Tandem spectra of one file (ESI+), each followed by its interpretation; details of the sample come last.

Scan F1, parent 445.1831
58.042 9
73.029 34 C3H5O2+
80.055 10
87.045 11 C4H7O2+
89.060 100 C4H9O2+
102.068 15
133.086 54 C6H13O3+
153.091 9 C9H13O2+
177.111 10
445.183 70 precursor
Call: Tentative composition C22H30NaO8+. This scan alone may not settle the call. RT = 181 s

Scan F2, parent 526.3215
97.029 12 C5H5O2+
115.039 13 C5H7O3+
145.050 8 C6H9O4+
179.180 10 C13H23+
181.049 100 C9H9O4+
185.081 9 C9H13O4+
197.189 11
423.026 8
434.280 7
465.272 9
Call: Tentative composition C24H48NO11+. RT = 188 s

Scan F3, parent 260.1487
99.044 11 C5H7O2+
109.101 91 C8H13+
123.081 20 C8H11O+
127.112 79 C8H15O+
143.107 14 C8H15O2+
151.112 35 C10H15O+
169.122 11 C10H17O2+
191.143 20
209.153 72
227.164 100
Call: Likely formula C12H18O5 ([M+NH4]+, ion C12H22NO5+). RT = 169 s

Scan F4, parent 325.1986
59.050 50 C3H7O+
91.887 5
97.065 5 C6H9O+
99.045 7 C5H7O2+
107.086 5 C8H11+
117.091 14 C6H13O2+
123.081 5 C8H11O+
133.101 4 C10H13+
167.107 4 C10H15O2+
325.198 100 precursor
Call: Likely formula C16H30O5 ([M+Na]+, ion C16H30NaO5+). This ion alone may not settle the call. RT = 186 s

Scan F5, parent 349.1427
76.022 64 C2H6NS+
99.081 34 C6H11O+
107.086 33 C8H11+
135.080 37 C9H11O+
153.091 38 C9H13O2+
162.022 71 C5H8NO3S+
179.048 62 C5H11N2O3S+
228.105 30 C11H18NO2S+
313.121 48
331.132 100
Call: Likely formula C14H24N2O6S ([M+H]+, ion C14H25N2O6S+). Likely class: Carboxylic acids and derivatives. RT = 168 s.
Chance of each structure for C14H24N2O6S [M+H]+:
CCCCCC(=O)C(CC(=O)O)SCC(N)C(=O)NCC(=O)O (in silico) (10%)
none of these (90%)

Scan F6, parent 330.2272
123.081 14 C8H11O+
149.060 14 C9H9O2+
151.112 20 C10H15O+
169.122 29 C10H17O2+
209.117 38
233.153 19 C15H21O2+
249.148 21 C15H21O3+
251.164 68 C15H23O3+
267.159 100 C15H23O4+
268.162 15
Call: Likely formula C17H28O5 ([M+NH4]+, ion C17H32NO5+). RT = 178 s.
Chance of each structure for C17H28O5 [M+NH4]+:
Arteether, CCOC1OC2OC3(C)CCC4C(C)CCC(C1C)C24OO3 (22%)
none of these (78%)

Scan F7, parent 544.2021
86.097 9
91.889 12
181.049 100 C9H9O4+
182.053 12
185.081 10 C9H13O4+
250.125 8
270.075 10
318.876 9
338.810 9
438.709 8
Call: Tentative composition C24H34NO13+. RT = 189 s.
Chance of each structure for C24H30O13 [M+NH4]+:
COc1cc(C(=O)OCC2OC(Oc3cc(OC)c(OC)c(OC)c3)C(O)C(O)C2O)cc(OC)c1O (13%)
none of these (87%)

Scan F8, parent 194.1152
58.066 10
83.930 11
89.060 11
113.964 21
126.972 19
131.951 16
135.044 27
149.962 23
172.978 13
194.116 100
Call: Likely inorganic or metal-containing ion. This scan alone may not settle the call. RT = 187 s

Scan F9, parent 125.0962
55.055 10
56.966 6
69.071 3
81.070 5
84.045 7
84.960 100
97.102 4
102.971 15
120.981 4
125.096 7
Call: Likely formula C8H12O ([M+H]+, ion C8H13O+). Much of the strong signal is not assigned to this ion. RT = 183 s

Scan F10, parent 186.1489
67.055 41 C5H7+
71.050 17 C4H7O+
81.070 100 C6H9+
85.065 31 C5H9O+
91.055 11 C7H7+
109.101 13 C8H13+
123.117 31 C9H15+
133.101 25 C10H13+
151.112 14 C10H15O+
169.122 14 C10H17O2+
Call: Likely formula C10H16O2 ([M+NH4]+, ion C10H20NO2+). RT = 181 s

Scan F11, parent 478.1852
76.022 79 C2H6NS+
99.081 27 C6H11O+
130.050 28 C5H8NO3+
135.080 34 C9H11O+
153.091 33 C9H13O2+
162.022 71 C5H8NO3S+
179.048 54 C5H11N2O3S+
203.073 31
228.105 47 C11H18NO2S+
331.132 100
Call: Likely formula C19H31N3O9S ([M+H]+, ion C19H32N3O9S+). Likely class: Carboxylic acids and derivatives. RT = 176 s.
Chance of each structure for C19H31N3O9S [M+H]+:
CCCCCC(=O)C(CC(=O)O)SCC(NC(=O)CCC(N)C(=O)O)C(=O)NCC(=O)O (in silico) (5%)
NC(CCC(=O)NC(CSC1CC(=O)OC1CCCCCO)C(=O)NCC(=O)O)C(=O)O (in silico) (4%)
CCCCCC(=O)CC(SCC(NC(=O)CCC(N)C(=O)O)C(=O)NCC(=O)O)C(=O)O (in silico) (3%)
none of these (88%)

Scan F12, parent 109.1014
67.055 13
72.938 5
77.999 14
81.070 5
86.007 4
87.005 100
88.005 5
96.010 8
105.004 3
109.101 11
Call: The ion is C8H13+. This scan alone may not settle the call. Much of the strong signal is not assigned to this ion. RT = 172 s

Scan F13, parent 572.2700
70.066 6
161.060 5 C10H9O2+
163.075 18 C10H11O2+
167.070 100 C9H11O3+
168.073 10
179.070 7 C10H11O3+
181.086 9 C10H13O3+
193.086 26 C11H13O3+
355.154 7
405.190 10
Call: Tentatively Ssioriside, COc1cc(CC(CO)C(COC2OCC(O)C(O)C2O)Cc2cc(OC)c(O)c(OC)c2)cc(OC)c1O or a related isomer (C27H38O12, [M+NH4]+). RT = 175 s.
Chance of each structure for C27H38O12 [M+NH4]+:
Ssioriside, COc1cc(CC(CO)C(COC2OCC(O)C(O)C2O)Cc2cc(OC)c(O)c(OC)c2)cc(OC)c1O (67%)
none of these (33%)

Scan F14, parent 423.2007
107.050 4 C7H7O+
131.049 6 C9H7O+
151.075 4
161.059 10 C10H9O2+
163.075 16 C10H11O2+
167.070 100 C9H11O3+
168.073 12
181.085 5 C10H13O3+
193.086 19 C11H13O3+
233.117 3
Call: Tentatively 5,5'-Dimethoxysecoisolariciresinol, COc1cc(CC(CO)C(CO)Cc2cc(OC)c(O)c(OC)c2)cc(OC)c1O (C22H30O8, [M+H]+). Likely class: Dibenzylbutane lignans. RT = 174 s.
Chance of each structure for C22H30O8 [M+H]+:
5,5'-Dimethoxysecoisolariciresinol, COc1cc(CC(CO)C(CO)Cc2cc(OC)c(O)c(OC)c2)cc(OC)c1O (55%)
COc1cc(CC(O)C(O)CC(O)CCc2cc(OC)c(O)c(OC)c2)ccc1O (4%)
none of these (41%)

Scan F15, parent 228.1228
105.034 28 C7H5O+ benzoyl
106.037 2
149.060 100 C9H9O2+ (piece *CCOC(=O)c1ccccc1)
150.063 12
Call: Likely 2-(2-Hydroxyethoxy)ethyl benzoate, O=C(OCCOCCO)c1ccccc1 (C11H14O4, [M+NH4]+). Likely class: Benzene and substituted derivatives. RT = 192 s.
Chance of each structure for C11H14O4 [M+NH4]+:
2-(2-Hydroxyethoxy)ethyl benzoate, O=C(OCCOCCO)c1ccccc1 (82%)
none of these (18%)

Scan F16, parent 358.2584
74.097 100
95.086 16 C7H11+
99.044 16 C5H7O2+
123.080 10 C8H11O+
127.075 9 C7H11O2+
165.091 9 C10H13O2+
183.101 10 C10H15O3+
259.169 11 C17H23O2+
277.179 16
295.190 29 C17H27O4+
Call: Tentative composition C19H36NO5+. RT = 184 s

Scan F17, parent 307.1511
93.070 6 C7H9+
95.050 5 C6H7O+
95.086 9 C7H11+
99.044 5 C5H7O2+
121.101 5 C9H13+
141.091 6 C8H13O2+
149.096 6 C10H13O+
151.111 5 C10H15O+
249.109 6 C12H18NaO4+
307.151 100 precursor
Call: Tentative composition C15H24NaO5+. This scan alone may not settle the call. RT = 168 s

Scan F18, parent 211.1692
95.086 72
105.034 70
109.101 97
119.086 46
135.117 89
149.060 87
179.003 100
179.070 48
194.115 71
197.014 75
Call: Fragments with one fitting formula: 135.117 C10H15+, 109.101 C8H13+, 95.086 C7H11+. No confident formula. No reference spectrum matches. RT = 180 s

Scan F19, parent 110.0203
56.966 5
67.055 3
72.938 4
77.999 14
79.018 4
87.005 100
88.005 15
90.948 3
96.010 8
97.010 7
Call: Probably not a sample metabolite as such: magnesium adduct ion, MgC2H4N3O+. This scan alone may not settle the call. RT = 191 s

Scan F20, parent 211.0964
57.034 100 C3H5O+
81.071 13 C6H9+
99.044 12 C5H7O2+
105.034 28 C7H5O+
107.086 20 C8H11+
109.101 16 C8H13+
133.101 17 C10H13+
135.117 14
149.060 52 C9H9O2+
194.115 21
Call: Likely formula C11H14O4 ([M+H]+, ion C11H15O4+). RT = 176 s

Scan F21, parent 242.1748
70.066 13 C4H8N+
95.086 6 C7H11+
107.086 5 C8H11+
113.060 14 C6H9O2+
121.101 7 C9H13+
123.080 5 C8H11O+
133.101 4 C10H13+
182.154 29 C11H20NO+
207.138 5 C13H19O2+
242.175 100 precursor
Call: Tentative composition C13H24NO3+. RT = 186 s

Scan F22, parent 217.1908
61.040 36
93.070 25 C7H9+
95.086 100 C7H11+
113.060 50 C6H9O2+
113.096 43 C7H13O+
121.101 23 C9H13+
139.112 90 C9H15O+
157.122 28 C9H17O2+
172.133 31 C9H18NO2+
173.117 28
Call: Tentative composition C11H25N2O2+. This ion alone may not settle the call. RT = 167 s

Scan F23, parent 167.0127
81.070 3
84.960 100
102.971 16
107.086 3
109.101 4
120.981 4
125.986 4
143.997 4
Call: Likely inorganic or metal-containing ion. RT = 182 s

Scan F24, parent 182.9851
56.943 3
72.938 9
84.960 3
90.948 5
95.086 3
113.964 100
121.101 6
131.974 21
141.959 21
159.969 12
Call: Likely inorganic or metal-containing ion. RT = 176 s

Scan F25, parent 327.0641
59.050 9 C3H7O+
85.065 6 C5H9O+
107.086 5 C8H11+
125.096 5
163.112 5 C11H15O+
209.014 8
224.037 100 C10H10NO3S+
225.040 10
270.043 10 C11H12NO5S+
327.064 13 precursor
Call: Likely formula C13H14N2O6S ([M+H]+, ion C13H15N2O6S+). This scan alone may not settle the call. RT = 184 s

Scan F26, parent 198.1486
67.055 24 C5H7+
69.071 23 C5H9+
79.055 24 C6H7+
81.070 20 C6H9+
93.070 29 C7H9+
107.086 33 C8H11+
128.951 32
135.117 100 C10H15+
152.143 24 C10H18N+
198.149 27 precursor
Call: Tentative composition C11H20NO2+. RT = 194 s

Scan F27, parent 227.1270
71.050 41 C4H7O+
99.044 53 C5H7O2+
99.081 37 C6H11O+
123.081 88 C8H11O+
133.101 37 C10H13+
151.112 100 C10H15O+
163.940 30
165.054 35 C9H9O3+
191.143 42
209.153 76
Call: The ion is C12H19O4+. This scan alone may not settle the call. RT = 166 s

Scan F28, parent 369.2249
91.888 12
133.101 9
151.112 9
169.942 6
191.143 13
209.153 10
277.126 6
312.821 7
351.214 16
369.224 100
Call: Tentative composition C18H34NaO6+. This scan alone may not settle the call. RT = 174 s

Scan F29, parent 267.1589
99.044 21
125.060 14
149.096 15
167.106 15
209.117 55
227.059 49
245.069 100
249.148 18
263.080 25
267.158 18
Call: The ion is C15H23O4+. RT = 182 s

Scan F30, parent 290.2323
109.101 43 C8H13+
122.027 100
127.112 40 C8H15O+
135.080 29 C9H11O+
153.091 24 C9H13O2+
171.101 41
203.073 53
209.153 35 C13H21O2+
227.164 75 C13H23O3+
274.110 27
Call: Likely formula C15H28O4 ([M+NH4]+, ion C15H32NO4+). RT = 169 s

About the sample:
Organism or sample type: Homo sapiens
Mass spectrometer: Q Exactive
Study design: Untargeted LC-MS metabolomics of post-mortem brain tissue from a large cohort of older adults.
Material: brain tissue
Dataset: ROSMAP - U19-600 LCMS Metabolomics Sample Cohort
Tags: brain
